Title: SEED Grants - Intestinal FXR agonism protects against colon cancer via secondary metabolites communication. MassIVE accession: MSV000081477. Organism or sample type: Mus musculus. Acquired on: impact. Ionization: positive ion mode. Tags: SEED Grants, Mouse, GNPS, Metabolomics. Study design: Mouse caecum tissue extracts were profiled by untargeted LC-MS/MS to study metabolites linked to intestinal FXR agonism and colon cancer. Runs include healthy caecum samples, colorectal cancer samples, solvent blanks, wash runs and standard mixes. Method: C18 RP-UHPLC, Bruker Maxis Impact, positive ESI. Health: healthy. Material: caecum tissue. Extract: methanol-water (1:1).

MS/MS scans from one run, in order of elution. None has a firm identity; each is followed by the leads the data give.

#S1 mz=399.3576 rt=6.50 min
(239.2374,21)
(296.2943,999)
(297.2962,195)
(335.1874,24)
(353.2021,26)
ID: Likely pendecamaine, CCCCCCCCCCCCCCCC(=O)NCCC[N+](C)(C)CC(=O)[O-] or a close isomer (C23H46N2O3, [M+H]+). Likely class: Carboxylic acids and derivatives.
Candidates for C23H46N2O3 [M+H]+, with the chance of each: pendecamaine, CCCCCCCCCCCCCCCC(=O)NCCC[N+](C)(C)CC(=O)[O-] 80% | other 20%

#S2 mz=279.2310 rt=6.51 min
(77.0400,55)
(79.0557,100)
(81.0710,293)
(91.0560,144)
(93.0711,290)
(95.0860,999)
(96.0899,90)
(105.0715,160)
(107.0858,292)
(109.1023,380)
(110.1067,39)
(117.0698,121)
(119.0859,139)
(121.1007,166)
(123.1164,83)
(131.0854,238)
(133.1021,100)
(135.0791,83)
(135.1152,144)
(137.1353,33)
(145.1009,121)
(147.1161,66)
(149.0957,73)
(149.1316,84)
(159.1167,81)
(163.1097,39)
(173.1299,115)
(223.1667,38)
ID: Ion formula C18H31O2+; adduct and structure open. A better scan would help confirm this.

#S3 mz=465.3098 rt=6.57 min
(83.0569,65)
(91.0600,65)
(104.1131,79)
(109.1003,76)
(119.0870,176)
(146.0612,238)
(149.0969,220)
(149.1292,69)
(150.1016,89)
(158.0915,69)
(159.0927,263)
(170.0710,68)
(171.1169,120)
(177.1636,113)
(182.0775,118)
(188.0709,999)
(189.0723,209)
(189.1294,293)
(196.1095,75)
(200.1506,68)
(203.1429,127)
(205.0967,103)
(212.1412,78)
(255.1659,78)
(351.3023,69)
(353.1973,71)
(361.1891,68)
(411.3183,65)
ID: Ion C29H41N2O3+, likely [M+H]+ of C29H40N2O3; structure open.

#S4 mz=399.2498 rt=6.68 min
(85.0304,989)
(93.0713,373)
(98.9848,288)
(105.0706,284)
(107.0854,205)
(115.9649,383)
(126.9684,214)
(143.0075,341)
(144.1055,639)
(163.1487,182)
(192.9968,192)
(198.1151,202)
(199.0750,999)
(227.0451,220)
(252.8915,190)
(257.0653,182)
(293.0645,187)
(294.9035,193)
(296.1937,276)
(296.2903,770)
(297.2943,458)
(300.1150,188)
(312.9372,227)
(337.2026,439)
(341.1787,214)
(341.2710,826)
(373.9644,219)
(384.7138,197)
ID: Tentative composition C18H40O7P+. Some main peaks are unassigned, so the spectrum may be mixed.

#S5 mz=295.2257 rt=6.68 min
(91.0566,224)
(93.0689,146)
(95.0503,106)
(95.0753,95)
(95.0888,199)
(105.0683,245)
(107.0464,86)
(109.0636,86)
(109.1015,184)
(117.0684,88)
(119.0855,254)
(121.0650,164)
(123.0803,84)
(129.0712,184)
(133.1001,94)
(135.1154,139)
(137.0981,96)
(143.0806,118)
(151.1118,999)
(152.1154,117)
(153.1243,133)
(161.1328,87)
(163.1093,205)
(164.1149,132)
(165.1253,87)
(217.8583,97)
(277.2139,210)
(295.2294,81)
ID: Ion formula C18H31O3+; adduct and structure open.

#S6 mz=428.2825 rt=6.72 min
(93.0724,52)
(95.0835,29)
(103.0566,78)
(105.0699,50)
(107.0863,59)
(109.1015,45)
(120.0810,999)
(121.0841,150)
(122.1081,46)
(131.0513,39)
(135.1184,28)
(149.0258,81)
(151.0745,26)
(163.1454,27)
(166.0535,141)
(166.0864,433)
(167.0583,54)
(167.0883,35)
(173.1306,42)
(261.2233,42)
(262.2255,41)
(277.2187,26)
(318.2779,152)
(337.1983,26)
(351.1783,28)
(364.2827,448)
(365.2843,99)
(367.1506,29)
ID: Ion C23H42NO4S+, likely [M+H]+ of C23H41NO4S; structure open.

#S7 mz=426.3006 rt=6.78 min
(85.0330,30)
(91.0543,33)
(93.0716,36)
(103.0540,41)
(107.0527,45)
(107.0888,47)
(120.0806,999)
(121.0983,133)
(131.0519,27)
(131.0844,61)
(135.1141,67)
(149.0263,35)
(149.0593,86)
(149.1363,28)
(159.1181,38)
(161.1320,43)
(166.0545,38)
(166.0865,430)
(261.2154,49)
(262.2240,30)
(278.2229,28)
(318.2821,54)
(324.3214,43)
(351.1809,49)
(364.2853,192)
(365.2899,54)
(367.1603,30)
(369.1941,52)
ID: Probably FA 18:3 amide of phenylalanine, C27H39NO3, as [M+H]+. A better scan would help confirm this.

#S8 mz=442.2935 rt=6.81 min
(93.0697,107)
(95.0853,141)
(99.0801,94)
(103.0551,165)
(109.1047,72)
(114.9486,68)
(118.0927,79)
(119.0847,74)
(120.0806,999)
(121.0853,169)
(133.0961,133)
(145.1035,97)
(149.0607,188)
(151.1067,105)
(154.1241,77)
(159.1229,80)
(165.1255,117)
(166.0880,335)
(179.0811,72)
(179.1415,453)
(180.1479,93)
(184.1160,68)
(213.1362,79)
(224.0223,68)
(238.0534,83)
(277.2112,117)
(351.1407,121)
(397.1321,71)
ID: Tentative composition C27H40NO4+.

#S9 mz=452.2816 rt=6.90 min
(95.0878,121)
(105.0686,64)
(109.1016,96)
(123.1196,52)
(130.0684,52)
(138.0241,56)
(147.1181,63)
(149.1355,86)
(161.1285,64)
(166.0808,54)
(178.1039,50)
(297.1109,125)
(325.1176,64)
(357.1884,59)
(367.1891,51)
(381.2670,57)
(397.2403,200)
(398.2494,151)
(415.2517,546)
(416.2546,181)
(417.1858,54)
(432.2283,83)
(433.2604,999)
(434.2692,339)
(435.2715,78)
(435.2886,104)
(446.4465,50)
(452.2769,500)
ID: Tentative composition C25H42NO4S+. A better scan would help confirm this.

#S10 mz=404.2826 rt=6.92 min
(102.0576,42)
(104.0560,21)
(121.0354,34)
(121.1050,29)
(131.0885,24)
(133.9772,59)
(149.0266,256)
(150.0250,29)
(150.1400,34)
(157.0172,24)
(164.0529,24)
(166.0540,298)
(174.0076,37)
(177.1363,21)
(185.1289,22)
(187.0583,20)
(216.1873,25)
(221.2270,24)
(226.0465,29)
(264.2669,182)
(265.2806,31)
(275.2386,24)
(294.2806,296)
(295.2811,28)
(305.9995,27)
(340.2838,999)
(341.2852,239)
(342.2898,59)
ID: Ion formula C21H42NO4S+; adduct and structure open. A better scan would help confirm this.

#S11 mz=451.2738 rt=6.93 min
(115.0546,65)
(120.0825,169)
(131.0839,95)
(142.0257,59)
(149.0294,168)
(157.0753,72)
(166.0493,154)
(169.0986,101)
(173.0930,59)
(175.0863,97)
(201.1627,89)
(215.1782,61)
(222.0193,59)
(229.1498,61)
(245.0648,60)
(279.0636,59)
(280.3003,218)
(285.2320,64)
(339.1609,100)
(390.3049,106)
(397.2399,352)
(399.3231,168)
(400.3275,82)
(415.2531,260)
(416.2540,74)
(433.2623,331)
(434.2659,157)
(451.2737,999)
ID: Precursor loses H2O to 433.2623, 2 H2O to 415.2531. Fragments with one fitting formula: 157.0753 C10H9N2+, 115.0546 C9H7+.

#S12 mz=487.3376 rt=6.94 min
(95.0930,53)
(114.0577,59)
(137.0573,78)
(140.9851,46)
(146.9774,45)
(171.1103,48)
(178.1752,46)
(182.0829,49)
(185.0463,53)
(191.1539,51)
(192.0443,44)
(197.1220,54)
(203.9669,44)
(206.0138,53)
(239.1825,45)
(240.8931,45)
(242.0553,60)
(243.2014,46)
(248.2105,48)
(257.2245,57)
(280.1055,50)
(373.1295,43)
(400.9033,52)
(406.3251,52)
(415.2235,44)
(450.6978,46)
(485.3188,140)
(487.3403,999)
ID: Tentative composition C28H48NaO5+. This ion alone may not settle the call.

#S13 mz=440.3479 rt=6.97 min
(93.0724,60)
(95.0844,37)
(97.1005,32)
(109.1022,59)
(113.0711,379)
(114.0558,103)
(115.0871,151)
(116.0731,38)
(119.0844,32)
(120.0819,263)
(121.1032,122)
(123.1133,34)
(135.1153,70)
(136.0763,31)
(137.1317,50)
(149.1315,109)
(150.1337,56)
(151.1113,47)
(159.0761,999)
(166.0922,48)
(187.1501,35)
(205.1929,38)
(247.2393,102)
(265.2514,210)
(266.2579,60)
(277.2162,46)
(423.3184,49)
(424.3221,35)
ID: Tentatively the lipid FA 18:1 amide of citrulline (C24H45N3O4, [M+H]+).

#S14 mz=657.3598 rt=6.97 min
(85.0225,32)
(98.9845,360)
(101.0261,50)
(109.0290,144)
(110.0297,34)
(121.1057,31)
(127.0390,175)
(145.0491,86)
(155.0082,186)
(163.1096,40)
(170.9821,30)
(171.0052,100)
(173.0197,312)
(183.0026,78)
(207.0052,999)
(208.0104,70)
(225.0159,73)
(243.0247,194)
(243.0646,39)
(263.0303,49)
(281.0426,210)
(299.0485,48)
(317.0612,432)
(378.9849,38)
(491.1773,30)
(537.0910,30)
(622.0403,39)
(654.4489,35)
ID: Fragments with one fitting formula: 127.0390 C6H7O3+, 109.0290 C6H5O2+.

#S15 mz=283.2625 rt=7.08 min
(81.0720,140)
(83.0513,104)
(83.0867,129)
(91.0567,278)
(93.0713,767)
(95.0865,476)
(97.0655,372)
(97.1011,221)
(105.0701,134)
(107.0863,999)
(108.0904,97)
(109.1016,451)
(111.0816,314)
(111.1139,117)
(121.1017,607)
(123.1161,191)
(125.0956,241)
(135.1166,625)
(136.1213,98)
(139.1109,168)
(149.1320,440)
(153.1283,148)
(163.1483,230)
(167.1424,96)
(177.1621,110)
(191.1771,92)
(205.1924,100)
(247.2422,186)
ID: Main product ions: 149.1320 C11H17+, 135.1166 C10H15+, 121.1017 C9H13+, 109.1016 C8H13+, 107.0863 C8H11+, 97.0655 C6H9O+. Ion C18H35O2+, likely [M+H]+ of C18H34O2; structure open. Likely class: Fatty Acyls.

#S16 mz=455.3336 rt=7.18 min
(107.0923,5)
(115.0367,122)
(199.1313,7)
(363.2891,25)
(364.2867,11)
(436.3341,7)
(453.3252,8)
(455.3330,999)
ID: Ion C24H48NaO6+, likely [M+Na]+ of C24H48O6; structure open.

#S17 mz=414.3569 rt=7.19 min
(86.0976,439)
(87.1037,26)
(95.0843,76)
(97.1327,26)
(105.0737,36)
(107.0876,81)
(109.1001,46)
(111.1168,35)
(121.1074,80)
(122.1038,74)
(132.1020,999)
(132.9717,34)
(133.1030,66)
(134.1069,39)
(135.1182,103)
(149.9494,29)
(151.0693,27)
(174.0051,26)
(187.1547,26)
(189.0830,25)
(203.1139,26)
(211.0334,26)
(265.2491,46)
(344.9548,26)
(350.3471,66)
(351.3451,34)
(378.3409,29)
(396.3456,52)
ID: Ion formula C24H48NO4+; adduct and structure open. A better scan would help confirm this.

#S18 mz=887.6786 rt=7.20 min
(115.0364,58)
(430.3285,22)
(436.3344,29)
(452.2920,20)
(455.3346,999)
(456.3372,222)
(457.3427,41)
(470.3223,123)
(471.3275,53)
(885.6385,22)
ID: Ion C48H96NaO12+, likely [2M+Na]+ of C24H48O6; structure open. This ion alone may not settle the call.

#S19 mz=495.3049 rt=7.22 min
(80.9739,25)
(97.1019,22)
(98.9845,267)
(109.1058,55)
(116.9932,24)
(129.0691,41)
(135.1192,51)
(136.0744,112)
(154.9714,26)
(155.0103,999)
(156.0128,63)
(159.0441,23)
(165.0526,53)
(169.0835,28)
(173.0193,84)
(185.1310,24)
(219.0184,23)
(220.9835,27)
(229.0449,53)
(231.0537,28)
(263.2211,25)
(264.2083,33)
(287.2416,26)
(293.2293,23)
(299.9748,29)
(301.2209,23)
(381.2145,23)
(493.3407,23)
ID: Tentative composition C24H48O8P+. A better scan would help confirm this.
